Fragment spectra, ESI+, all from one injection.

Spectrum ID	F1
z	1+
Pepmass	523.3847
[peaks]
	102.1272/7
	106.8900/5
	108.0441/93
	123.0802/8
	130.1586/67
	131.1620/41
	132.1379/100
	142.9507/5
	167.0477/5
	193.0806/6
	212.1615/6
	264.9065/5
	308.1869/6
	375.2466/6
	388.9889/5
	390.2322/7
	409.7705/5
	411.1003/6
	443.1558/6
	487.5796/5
Fragments with one fitting formula: 132.1379 C7H18NO+, 130.1586 C8H20N+, 102.1272 C6H16N+. RT 11.1 min.

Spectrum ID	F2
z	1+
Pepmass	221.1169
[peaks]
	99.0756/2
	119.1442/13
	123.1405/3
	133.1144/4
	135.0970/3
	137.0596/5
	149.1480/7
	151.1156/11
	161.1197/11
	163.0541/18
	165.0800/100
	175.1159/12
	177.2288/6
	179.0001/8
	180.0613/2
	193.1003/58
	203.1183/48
The ion is C13H17O3+. A better scan would help confirm this. Some main peaks are unassigned, so the spectrum may be mixed. RT 11.3 min.

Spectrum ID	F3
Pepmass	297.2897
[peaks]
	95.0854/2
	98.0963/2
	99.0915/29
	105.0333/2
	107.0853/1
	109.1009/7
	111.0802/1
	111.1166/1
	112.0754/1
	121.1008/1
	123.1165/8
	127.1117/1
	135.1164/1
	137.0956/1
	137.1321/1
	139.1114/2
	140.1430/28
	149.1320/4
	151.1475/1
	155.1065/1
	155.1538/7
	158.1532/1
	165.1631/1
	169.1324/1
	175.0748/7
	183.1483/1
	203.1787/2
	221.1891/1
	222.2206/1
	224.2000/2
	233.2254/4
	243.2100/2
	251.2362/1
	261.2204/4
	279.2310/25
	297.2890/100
C18H37N2O+; most likely C18H36N2O as [M+H]+. No structure assigned. (p = 0.83). RT 11.3 min.
Chance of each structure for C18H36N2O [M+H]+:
  N-(2,2,6,6-tetramethylpiperidin-4-yl)nonanamide, CCCCCCCCC(=O)NC1CC(C)(C)NC(C)(C)C1 (0.16)
  CC1(C)CC(OC2CC(C)(C)NC(C)(C)C2)CC(C)(C)N1 (0.14)
  CC1(C)CCCC(C)(C)N1N1C(C)(C)CC(O)CC1(C)C (0.10)
  something else (0.60)
Annotated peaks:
  95.0854: C7H11+
  98.0963: C6H12N+
  99.0915: C5H11N2+
  109.1009: C8H13+
  121.1008: C9H13+
  123.1165: C9H15+
  137.0956: C9H13O+
  137.1321: C10H17+
  139.1114: C9H15O+
  140.1430: C9H18N+
  149.1320: C11H17+
  151.1475: C11H19+
  155.1538: C9H19N2+
  183.1483: C10H19N2O+
  224.2000: C14H26NO+
  233.2254: C17H29+
  251.2362: C17H31O+
  297.2890: precursor

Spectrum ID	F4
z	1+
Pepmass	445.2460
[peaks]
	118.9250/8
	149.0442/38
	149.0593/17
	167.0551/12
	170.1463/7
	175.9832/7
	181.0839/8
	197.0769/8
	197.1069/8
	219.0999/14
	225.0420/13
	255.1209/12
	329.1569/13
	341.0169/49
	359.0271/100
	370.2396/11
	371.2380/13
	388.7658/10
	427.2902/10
Likely siloxane background ion. (p = 0.95). RT 11.5 min.

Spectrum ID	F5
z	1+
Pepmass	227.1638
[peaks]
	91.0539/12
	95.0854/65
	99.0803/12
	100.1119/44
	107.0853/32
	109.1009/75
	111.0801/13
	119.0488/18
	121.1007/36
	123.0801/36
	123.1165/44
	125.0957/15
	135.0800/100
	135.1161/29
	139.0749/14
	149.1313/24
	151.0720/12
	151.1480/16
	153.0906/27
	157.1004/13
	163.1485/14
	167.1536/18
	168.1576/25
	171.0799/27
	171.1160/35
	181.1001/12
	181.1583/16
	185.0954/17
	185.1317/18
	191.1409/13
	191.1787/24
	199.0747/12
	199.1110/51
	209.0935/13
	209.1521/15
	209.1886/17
C13H23O3+; most likely C13H22O3 as [M+H]+. No structure assigned. (p = 0.92). RT 11.8 min.
Annotated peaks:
  91.0539: C7H7+
  95.0854: C7H11+
  99.0803: C6H11O+
  107.0853: C8H11+
  109.1009: C8H13+
  111.0801: C7H11O+
  119.0488: C8H7O+
  121.1007: C9H13+
  123.0801: C8H11O+
  123.1165: C9H15+
  125.0957: C8H13O+
  135.1161: C10H15+
  139.0749: C8H11O2+
  149.1313: C11H17+
  151.1480: C11H19+
  153.0906: C9H13O2+
  157.1004: C12H13+
  163.1485: C12H19+
  181.1583: C12H21O+
  209.1521: C13H21O2+

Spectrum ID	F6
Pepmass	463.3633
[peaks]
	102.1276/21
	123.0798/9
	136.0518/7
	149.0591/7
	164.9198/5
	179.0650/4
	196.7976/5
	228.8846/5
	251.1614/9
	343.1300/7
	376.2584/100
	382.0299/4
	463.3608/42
Fragments with one fitting formula: 102.1276 C6H16N+. Formula candidates: C26H47N4O3+ 0.19. RT 11.9 min.

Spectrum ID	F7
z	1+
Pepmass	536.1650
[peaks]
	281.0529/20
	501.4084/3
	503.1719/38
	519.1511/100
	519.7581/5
Likely siloxane background ion. A better scan would help confirm this. (p = 0.93). RT 12.0 min.

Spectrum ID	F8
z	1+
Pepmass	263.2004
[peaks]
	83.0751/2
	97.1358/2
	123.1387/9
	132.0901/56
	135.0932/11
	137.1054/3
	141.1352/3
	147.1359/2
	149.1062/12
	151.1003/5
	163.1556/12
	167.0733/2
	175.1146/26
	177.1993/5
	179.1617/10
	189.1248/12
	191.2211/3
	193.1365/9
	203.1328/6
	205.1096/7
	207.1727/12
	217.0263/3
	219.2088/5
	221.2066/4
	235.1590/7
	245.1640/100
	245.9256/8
Tentative composition C17H27O2+. A better scan would help confirm this. Some main peaks are unassigned, so the spectrum may be mixed. RT 12.3 min.

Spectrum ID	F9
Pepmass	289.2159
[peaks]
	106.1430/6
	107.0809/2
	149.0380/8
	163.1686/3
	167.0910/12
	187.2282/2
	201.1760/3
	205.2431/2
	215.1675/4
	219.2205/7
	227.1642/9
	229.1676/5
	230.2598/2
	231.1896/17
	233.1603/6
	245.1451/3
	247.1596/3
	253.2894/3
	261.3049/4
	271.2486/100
The ion is C19H29O2+. A better scan would help confirm this. Some main peaks are unassigned, so the spectrum may be mixed. RT 12.5 min.

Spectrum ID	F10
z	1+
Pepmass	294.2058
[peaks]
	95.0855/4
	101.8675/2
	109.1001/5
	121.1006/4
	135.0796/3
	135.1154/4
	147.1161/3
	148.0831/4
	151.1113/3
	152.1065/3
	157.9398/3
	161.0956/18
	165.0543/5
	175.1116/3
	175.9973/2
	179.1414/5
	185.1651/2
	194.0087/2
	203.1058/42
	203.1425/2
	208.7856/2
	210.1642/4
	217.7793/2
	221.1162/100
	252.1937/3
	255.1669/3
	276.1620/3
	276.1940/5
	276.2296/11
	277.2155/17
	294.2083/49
C17H28NO3+; most likely C17H24O3 as [M+NH4]+. No structure assigned. Likely class: Benzene and substituted derivatives. (p = 0.78). RT 12.5 min.
Annotated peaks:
  95.0855: C7H11+
  109.1001: C8H13+
  121.1006: C9H13+
  135.1154: C10H15+
  161.0956: C11H13O+
  165.0543: C9H9O3+
  179.1414: C12H19O+
  221.1162: C13H17O3+
  276.1940: C17H26NO2+
  294.2083: precursor

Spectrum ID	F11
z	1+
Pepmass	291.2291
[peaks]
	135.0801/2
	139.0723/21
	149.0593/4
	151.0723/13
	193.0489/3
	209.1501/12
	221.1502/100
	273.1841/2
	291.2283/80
C17H32NaO2+; most likely C17H32O2 as [M+Na]+. No structure assigned. Another ion of the same compound would help confirm this. (p = 0.73). RT 12.6 min.
Annotated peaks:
  139.0723: C6H12NaO2+
  151.0723: C7H12NaO2+
  209.1501: C11H22NaO2+
  221.1502: C12H22NaO2+
  291.2283: precursor

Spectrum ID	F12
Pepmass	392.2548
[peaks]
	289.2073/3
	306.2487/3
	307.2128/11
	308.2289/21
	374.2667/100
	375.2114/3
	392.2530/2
Tentative composition C21H34N3O4+. A better scan would help confirm this. Some main peaks are unassigned, so the spectrum may be mixed. RT 12.7 min.

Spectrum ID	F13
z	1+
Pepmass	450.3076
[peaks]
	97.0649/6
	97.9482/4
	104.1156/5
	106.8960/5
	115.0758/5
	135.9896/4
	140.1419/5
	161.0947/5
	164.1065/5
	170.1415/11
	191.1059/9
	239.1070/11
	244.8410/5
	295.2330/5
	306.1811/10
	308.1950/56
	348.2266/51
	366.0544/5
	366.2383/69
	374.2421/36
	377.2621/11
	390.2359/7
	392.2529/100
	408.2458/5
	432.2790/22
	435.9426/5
Fragments with one fitting formula: 140.1419 C9H18N+, 115.0758 C6H11O2+. RT 12.7 min.

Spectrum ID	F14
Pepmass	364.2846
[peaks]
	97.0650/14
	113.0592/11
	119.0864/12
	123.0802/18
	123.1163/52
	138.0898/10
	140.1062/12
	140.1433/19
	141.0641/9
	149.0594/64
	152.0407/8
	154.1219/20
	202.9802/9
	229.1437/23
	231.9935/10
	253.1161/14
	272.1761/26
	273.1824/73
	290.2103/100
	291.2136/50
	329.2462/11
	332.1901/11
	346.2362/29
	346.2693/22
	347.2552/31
Tentative composition C22H38NO3+. A better scan would help confirm this. (p = 0.85). RT 12.7 min.
Annotated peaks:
  97.0650: C6H9O+
  113.0592: C6H9O2+
  123.0802: C8H11O+
  123.1163: C9H15+
  140.1062: C8H14NO+
  140.1433: C9H18N+
  149.0594: C9H9O2+
  154.1219: C9H16NO+
  290.2103: C18H28NO2+
  329.2462: C22H33O2+
  347.2552: C22H35O3+

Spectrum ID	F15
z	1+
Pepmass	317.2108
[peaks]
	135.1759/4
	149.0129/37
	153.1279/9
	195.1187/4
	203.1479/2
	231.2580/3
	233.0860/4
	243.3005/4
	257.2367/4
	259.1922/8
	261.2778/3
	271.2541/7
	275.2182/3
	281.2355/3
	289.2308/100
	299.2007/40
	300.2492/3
Tentative composition C20H29O3+. Some main peaks are unassigned, so the spectrum may be mixed. RT 12.8 min.

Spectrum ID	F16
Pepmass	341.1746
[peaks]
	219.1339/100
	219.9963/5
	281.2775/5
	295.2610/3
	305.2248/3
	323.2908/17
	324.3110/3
The ion is C21H25O4+. A better scan would help confirm this. Some main peaks are unassigned, so the spectrum may be mixed. RT 12.9 min.

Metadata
Organism or sample type: Homo sapiens
Acquired on: LTQ Orbitrap Velos
Material: primary lung fibroblasts
Treatment: mock infection (control)
Time: 0 h
Method: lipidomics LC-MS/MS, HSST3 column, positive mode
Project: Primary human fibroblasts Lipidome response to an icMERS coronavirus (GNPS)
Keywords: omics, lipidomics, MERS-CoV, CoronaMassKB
